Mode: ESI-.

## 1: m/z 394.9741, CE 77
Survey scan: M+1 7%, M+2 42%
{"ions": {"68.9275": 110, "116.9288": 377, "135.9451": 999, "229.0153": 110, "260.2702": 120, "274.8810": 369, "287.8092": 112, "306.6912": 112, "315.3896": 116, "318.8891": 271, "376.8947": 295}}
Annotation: Reads as inorganic or metal-containing ion. Estimated probability 0.80. It comes off at 10.2 min.

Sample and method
Species: Mus musculus
MS platform: Thermo orbitrap exploris 240
Run details: material: differentiated brown adipocytes; genotype: control (empty vector); treatment: 13C-labelled BCAA (Leu, Ile, Val) tracer; time: 2 h; Cell; chromatography: HILIC; ACQUITY UPLC BEH Amide (100 × 2.1mm, 1.7um)
Study: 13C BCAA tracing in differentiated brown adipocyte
